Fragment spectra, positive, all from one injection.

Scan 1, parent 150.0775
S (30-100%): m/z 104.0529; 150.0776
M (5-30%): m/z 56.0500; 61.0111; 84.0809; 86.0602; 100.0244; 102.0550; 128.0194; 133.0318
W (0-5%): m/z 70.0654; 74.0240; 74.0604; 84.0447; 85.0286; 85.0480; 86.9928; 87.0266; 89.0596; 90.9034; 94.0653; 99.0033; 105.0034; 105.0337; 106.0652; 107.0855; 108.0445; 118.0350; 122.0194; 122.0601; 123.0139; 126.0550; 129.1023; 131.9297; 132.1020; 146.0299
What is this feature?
Ion formula probably C6H8N5+. Retention 0.3 min.

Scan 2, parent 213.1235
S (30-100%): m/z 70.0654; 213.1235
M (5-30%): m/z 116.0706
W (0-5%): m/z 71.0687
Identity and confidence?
Likely Pro-Pro, O=C(O)C1CCCN1C(=O)C1CCCN1 or a close isomer (C10H16N2O3, [M+H]+). Class: Carboxylic acids and derivatives. Retention 0.3 min.
Possible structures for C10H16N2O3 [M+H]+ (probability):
Pro-Pro, O=C(O)C1CCCN1C(=O)C1CCCN1 (0.74)
something else (0.26)
Peak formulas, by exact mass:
213.1235 C10H17N2O3+ (precursor)
116.0706 C5H10NO2+ (C5H7NO lost)
70.0654 C4H8N+ (C6H9NO3 lost)

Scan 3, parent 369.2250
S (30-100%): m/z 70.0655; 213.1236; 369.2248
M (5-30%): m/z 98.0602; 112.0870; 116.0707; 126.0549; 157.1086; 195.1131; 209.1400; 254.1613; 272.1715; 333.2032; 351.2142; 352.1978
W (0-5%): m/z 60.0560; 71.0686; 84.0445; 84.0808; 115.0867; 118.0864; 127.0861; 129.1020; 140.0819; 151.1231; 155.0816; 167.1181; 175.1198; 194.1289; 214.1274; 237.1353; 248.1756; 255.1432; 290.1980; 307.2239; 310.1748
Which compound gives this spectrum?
Likely H-arg-pro-pro-oh sulfate salt, NC(N)=NCCCC(N)C(=O)N1CCCC1C(=O)N1CCCC1C(=O)O or a close isomer (C16H28N6O4, [M+H]+). Class: Polypeptides. Retention 0.3 min.
Possible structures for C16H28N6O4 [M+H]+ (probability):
H-arg-pro-pro-oh sulfate salt, NC(N)=NCCCC(N)C(=O)N1CCCC1C(=O)N1CCCC1C(=O)O (0.76)
something else (0.24)
Peak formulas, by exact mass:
369.2248 C16H29N6O4+ (precursor)
352.1978 C16H26N5O4+ (NH3 lost)
351.2142 C16H27N6O3+ (H2O lost)
333.2032 C16H25N6O2+ (2 H2O lost)
290.1980 C15H24N5O+ (CH5NO3 lost)
272.1715 C11H22N5O3+ (C5H7NO lost)
254.1613 C11H20N5O2+ (C5H9NO2 lost)
248.1756 C14H22N3O+ (C2H7N3O3 lost)
237.1353 C11H17N4O2+ (C5H12N2O2 lost)
213.1236 C10H17N2O3+ (C6H12N4O lost)
209.1400 C10H17N4O+ (C6H12N2O3 lost)
195.1131 C10H15N2O2+ (C6H14N4O2 lost)
194.1289 C10H16N3O+ (C6H13N3O3 lost)
175.1198 C6H15N4O2+ (C10H14N2O2 lost)
167.1181 C9H15N2O+
157.1086 C6H13N4O+
140.0819 C6H10N3O+
127.0861 C6H11N2O+
126.0549 C6H8NO2+
116.0707 C5H10NO2+
115.0867 C5H11N2O+
112.0870 C5H10N3+
98.0602 C5H8NO+
70.0655 C4H8N+

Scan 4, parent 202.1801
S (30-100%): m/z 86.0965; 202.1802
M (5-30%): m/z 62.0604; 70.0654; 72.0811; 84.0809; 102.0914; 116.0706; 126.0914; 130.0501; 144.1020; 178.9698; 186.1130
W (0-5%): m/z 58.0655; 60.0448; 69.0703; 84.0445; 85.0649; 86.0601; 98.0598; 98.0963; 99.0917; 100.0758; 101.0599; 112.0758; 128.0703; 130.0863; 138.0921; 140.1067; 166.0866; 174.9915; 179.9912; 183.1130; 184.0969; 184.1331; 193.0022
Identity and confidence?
Ion C11H24NO2+, likely [M+H]+ of C11H23NO2; structure open. Retention 0.4 min.
Possible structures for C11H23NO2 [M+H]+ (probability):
CCCCCC(CC)NC(C)C(=O)O (0.08)
4-methyl-2-(pentan-2-ylamino)pentanoic acid, CCCC(C)NC(CC(C)C)C(=O)O (0.03)
something else (0.89)
Peak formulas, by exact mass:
202.1802 C11H24NO2+ (precursor)
144.1020 C7H14NO2+ (C4H10 lost)
130.0863 C6H12NO2+ (C5H12 lost)
116.0706 C5H10NO2+ (C6H14 lost)
102.0914 C5H12NO+ (C6H12O lost)
100.0758 C5H10NO+ (C6H14O lost)
98.0963 C6H12N+ (C5H12O2 lost)
86.0965 C5H12N+ (C6H12O2 lost)
84.0809 C5H10N+ (C6H14O2 lost)
72.0811 C4H10N+ (C7H14O2 lost)
70.0654 C4H8N+ (C7H16O2 lost)
62.0604 C2H8NO+ (C9H16O lost)

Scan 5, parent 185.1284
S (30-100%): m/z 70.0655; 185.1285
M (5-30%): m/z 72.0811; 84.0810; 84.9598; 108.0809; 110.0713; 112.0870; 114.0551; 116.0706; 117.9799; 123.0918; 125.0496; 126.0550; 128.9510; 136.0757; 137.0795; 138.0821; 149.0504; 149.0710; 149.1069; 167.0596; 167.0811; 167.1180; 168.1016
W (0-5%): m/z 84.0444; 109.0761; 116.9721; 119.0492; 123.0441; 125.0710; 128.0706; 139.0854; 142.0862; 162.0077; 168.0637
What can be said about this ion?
Ion C9H17N2O2+, likely [M+H]+ of C9H16N2O2; structure open. Retention 0.4 min.
Peak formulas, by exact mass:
185.1285 C9H17N2O2+ (precursor)
168.1016 C9H14NO2+ (NH3 lost)
167.1180 C9H15N2O+ (H2O lost)
149.1069 C9H13N2+ (2 H2O lost)
142.0862 C7H12NO2+ (C2H5N lost)
136.0757 C8H10NO+ (CH7NO lost)
128.0706 C6H10NO2+ (C3H7N lost)
126.0550 C6H8NO2+ (C3H9N lost)
125.0710 C6H9N2O+ (C3H8O lost)
123.0918 C7H11N2+ (C2H6O2 lost)
116.0706 C5H10NO2+ (C4H7N lost)
114.0551 C5H8NO2+ (C4H9N lost)
109.0761 C6H9N2+ (C3H8O2 lost)
108.0809 C7H10N+ (C2H7NO2 lost)
84.0810 C5H10N+ (C4H7NO2 lost)
84.0444 C4H6NO+ (C5H11NO lost)
72.0811 C4H10N+ (C5H7NO2 lost)
70.0655 C4H8N+ (C5H9NO2 lost)

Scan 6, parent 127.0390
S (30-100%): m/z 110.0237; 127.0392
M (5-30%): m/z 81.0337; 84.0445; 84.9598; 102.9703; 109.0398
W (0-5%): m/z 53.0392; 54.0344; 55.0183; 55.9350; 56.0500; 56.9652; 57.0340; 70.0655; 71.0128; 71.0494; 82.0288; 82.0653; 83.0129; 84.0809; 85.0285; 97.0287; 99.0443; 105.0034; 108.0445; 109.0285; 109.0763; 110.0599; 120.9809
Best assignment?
Mass differences fit CH2O2 to 81.0337. Fragments with one fitting formula: 109.0285 C6H5O2+, 83.0129 C4H3O2+, 81.0337 C5H5O+, 71.0494 C4H7O+. Retention 0.4 min.

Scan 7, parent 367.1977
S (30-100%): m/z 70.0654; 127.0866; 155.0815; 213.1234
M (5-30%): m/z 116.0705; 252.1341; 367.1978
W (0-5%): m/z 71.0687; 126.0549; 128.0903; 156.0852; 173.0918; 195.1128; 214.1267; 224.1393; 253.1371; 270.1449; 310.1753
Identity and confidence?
[M+H]+ of C17H26N4O5; a weak lead is NCC(=O)N1CCCC1C(=O)N1CCCC1C(=O)N1CCCC1C(=O)O or something close to it. Class: Polypeptides. Retention 0.4 min.
Possible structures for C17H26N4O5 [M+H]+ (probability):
NCC(=O)N1CCCC1C(=O)N1CCCC1C(=O)N1CCCC1C(=O)O (0.65)
something else (0.35)
Peak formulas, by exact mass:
367.1978 C17H27N4O5+ (precursor)
252.1341 C12H18N3O3+ (C5H9NO2 lost)
213.1234 C10H17N2O3+ (C7H10N2O2 lost)
155.0815 C7H11N2O2+
127.0866 C6H11N2O+
116.0705 C5H10NO2+
70.0654 C4H8N+

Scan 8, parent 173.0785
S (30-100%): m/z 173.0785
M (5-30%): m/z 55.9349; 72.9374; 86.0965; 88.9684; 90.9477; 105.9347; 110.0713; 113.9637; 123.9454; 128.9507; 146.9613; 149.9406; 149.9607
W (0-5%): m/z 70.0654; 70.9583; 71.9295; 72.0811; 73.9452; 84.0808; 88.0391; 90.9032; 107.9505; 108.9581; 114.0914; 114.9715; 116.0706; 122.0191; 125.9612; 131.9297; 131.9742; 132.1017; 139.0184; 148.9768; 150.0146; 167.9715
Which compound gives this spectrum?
Reads as inorganic or metal-containing ion. A better scan would help confirm this. Retention 0.4 min.

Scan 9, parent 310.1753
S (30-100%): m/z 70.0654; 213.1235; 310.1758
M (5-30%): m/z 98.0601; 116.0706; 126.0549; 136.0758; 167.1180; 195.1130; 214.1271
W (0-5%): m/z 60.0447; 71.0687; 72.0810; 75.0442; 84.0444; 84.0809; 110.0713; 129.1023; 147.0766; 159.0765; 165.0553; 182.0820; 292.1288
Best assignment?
Likely Pro-Pro-Pro, O=C(O)C1CCCN1C(=O)C1CCCN1C(=O)C1CCCN1 or a close isomer (C15H23N3O4, [M+H]+). Class: Polypeptides. Retention 0.4 min.
Possible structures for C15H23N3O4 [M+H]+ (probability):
Pro-Pro-Pro, O=C(O)C1CCCN1C(=O)C1CCCN1C(=O)C1CCCN1 (0.78)
something else (0.22)
Peak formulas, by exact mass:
310.1758 C15H24N3O4+ (precursor)
213.1235 C10H17N2O3+ (C5H7NO lost)
195.1130 C10H15N2O2+ (C5H9NO2 lost)
167.1180 C9H15N2O+ (C6H9NO3 lost)
136.0758 C8H10NO+ (C7H14N2O3 lost)
129.1023 C6H13N2O+ (C9H11NO3 lost)
126.0549 C6H8NO2+ (C9H16N2O2 lost)
116.0706 C5H10NO2+ (C10H14N2O2 lost)
110.0713 C5H8N3+
98.0601 C5H8NO+
84.0809 C5H10N+
70.0654 C4H8N+

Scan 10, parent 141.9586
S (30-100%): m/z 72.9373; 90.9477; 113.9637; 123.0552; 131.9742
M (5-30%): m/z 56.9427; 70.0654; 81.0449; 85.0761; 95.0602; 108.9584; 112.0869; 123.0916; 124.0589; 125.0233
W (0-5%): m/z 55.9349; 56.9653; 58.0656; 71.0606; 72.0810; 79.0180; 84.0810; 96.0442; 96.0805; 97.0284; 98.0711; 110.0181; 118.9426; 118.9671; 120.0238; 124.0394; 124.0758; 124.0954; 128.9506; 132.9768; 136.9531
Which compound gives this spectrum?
Likely iron adduct ion: FeC3H4NO2+. Retention 0.4 min.

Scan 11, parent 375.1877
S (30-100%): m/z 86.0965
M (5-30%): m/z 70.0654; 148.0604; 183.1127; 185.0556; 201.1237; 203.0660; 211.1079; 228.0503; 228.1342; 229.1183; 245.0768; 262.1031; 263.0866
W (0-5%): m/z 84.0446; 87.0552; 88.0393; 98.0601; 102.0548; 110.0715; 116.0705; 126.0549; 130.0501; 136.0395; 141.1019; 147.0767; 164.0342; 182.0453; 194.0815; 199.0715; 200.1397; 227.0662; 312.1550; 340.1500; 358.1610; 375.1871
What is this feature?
Ion C15H27N4O7+, likely [M+H]+ of C15H26N4O7; structure open. Class: Polypeptides. Retention 0.4 min.
Possible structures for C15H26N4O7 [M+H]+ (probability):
Leu-Asn-Glu, CC(C)CC(N)C(=O)NC(CC(N)=O)C(=O)NC(CCC(=O)O)C(=O)O (0.27)
Ile-Asn-Glu, CCC(C)C(N)C(=O)NC(CC(N)=O)C(=O)NC(CCC(=O)O)C(=O)O (0.06)
something else (0.67)
Peak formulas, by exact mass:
375.1871 C15H27N4O7+ (precursor)
263.0866 C9H15N2O7+ (C6H12N2 lost)
262.1031 C9H16N3O6+ (C6H11NO lost)
245.0768 C9H13N2O6+ (C6H14N2O lost)
229.1183 C10H17N2O4+ (C5H10N2O3 lost)
228.1342 C10H18N3O3+ (C5H9NO4 lost)
228.0503 C9H10NO6+ (C6H17N3O lost)
211.1079 C10H15N2O3+ (C5H12N2O4 lost)
203.0660 C7H11N2O5+ (C8H16N2O2 lost)
201.1237 C9H17N2O3+ (C6H10N2O4 lost)
200.1397 C9H18N3O2+ (C6H9NO5 lost)
185.0556 C7H9N2O4+ (C8H18N2O3 lost)
183.1127 C9H15N2O2+ (C6H12N2O5 lost)
148.0604 C5H10NO4+
130.0501 C5H8NO3+
110.0715 C5H8N3+
102.0548 C4H8NO2+
86.0965 C5H12N+
84.0446 C4H6NO+
70.0654 C4H8N+

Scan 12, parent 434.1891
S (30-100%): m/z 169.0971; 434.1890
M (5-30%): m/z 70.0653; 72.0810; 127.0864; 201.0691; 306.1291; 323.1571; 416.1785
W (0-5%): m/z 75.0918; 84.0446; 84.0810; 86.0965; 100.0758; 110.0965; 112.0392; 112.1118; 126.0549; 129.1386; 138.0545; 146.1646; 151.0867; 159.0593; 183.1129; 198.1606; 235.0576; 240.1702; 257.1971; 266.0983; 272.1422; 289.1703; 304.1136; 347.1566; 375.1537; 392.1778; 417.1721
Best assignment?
Ion C17H32N5O4S2+, likely [M+H]+ of C17H31N5O4S2; structure open. Class: Carboxylic acids and derivatives. Retention 0.4 min.
Peak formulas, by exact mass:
434.1890 C17H32N5O4S2+ (precursor)
416.1785 C17H30N5O3S2+ (H2O lost)
392.1778 C15H30N5O3S2+ (C2H2O lost)
323.1571 C12H27N4O2S2+ (C5H5NO2 lost)
306.1291 C12H24N3O2S2+ (C5H8N2O2 lost)
304.1136 C12H22N3O2S2+ (C5H10N2O2 lost)
289.1703 C12H25N4O2S+ (C5H7NO2S lost)
272.1422 C12H22N3O2S+ (C5H10N2O2S lost)
266.0983 C9H20N3O2S2+ (C8H12N2O2 lost)
257.1971 C12H25N4O2+ (C5H7NO2S2 lost)
240.1702 C12H22N3O2+ (C5H10N2O2S2 lost)
183.1129 C9H15N2O2+
169.0971 C8H13N2O2+
151.0867 C8H11N2O+
129.1386 C7H17N2+
127.0864 C6H11N2O+
126.0549 C6H8NO2+
112.1118 C7H14N+
112.0392 C5H6NO2+
84.0810 C5H10N+
84.0446 C4H6NO+
75.0918 C3H11N2+
72.0810 C4H10N+
70.0653 C4H8N+

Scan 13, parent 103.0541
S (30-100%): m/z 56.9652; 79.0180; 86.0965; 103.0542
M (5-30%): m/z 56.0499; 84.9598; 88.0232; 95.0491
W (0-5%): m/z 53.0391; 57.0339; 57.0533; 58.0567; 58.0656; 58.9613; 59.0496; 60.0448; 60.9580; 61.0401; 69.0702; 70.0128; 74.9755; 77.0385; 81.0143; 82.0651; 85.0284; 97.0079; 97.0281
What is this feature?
No confident match or formula. Retention 0.5 min.

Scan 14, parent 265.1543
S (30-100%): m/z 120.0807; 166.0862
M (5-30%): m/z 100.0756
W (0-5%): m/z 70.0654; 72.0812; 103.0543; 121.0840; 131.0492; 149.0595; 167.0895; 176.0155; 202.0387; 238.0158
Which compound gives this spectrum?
[M+H]+ of C14H20N2O3; a weak lead is 2-(5-aminopentanoylamino)-3-phenylpropanoic acid, NCCCCC(=O)NC(Cc1ccccc1)C(=O)O or something close to it. Class: Carboxylic acids and derivatives. Retention 0.5 min.
Possible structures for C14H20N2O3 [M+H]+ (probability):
2-(5-aminopentanoylamino)-3-phenylpropanoic acid, NCCCCC(=O)NC(Cc1ccccc1)C(=O)O (0.24)
2-(4-aminopentanoylamino)-3-phenylpropanoic acid, CC(N)CCC(=O)NC(Cc1ccccc1)C(=O)O (0.11)
2-[(4-amino-2-methylbutanoyl)amino]-3-phenylpropanoic acid, CC(CCN)C(=O)NC(Cc1ccccc1)C(=O)O (0.04)
something else (0.61)
Peak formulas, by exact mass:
166.0862 C9H12NO2+ (C5H9NO lost)
120.0807 C8H10N+ (C6H11NO3 lost)
100.0756 C5H10NO+ (C9H11NO2 lost)

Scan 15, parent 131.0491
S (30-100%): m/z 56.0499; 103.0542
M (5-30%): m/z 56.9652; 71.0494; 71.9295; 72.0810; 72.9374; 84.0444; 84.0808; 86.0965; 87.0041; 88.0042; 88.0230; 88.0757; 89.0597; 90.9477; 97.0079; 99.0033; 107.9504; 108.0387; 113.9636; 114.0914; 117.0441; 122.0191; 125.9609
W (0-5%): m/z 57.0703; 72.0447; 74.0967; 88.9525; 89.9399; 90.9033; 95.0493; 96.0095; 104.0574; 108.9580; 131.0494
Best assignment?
Mass differences fit CO to 103.0542. Fragments with one fitting formula: 103.0542 C8H7+, 84.0808 C5H10N+, 56.0499 C3H6N+. Retention 0.5 min.

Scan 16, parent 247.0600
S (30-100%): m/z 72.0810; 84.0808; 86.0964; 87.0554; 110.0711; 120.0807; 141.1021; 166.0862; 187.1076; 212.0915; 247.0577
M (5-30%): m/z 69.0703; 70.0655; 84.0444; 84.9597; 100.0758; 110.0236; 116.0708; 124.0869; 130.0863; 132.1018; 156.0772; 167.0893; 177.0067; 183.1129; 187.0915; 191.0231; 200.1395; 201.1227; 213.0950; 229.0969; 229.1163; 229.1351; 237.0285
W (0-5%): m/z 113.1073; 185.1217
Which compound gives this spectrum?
Fragments with one fitting formula: 130.0863 C6H12NO2+, 124.0869 C6H10N3+, 116.0708 C5H10NO2+, 110.0711 C5H8N3+, 110.0236 C5H4NO2+, 100.0758 C5H10NO+, 87.0554 C3H7N2O+, 86.0964 C5H12N+, 84.0808 C5H10N+, 84.0444 C4H6NO+, 72.0810 C4H10N+, 70.0655 C4H8N+, 69.0703 C5H9+. Commonly read as 110.0711 (histidine immonium), 86.0964 (leucine or isoleucine immonium), 84.0808 (lysine or pipecolate immonium), though other structures fit. Retention 0.5 min.

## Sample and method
Organism: Homo sapiens
Instrument: Q Exactive
Preparation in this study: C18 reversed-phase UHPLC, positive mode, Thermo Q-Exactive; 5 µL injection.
Time: 16:00
Method: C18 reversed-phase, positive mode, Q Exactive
Title: SEED - - part 1 Jan 2018
MassIVE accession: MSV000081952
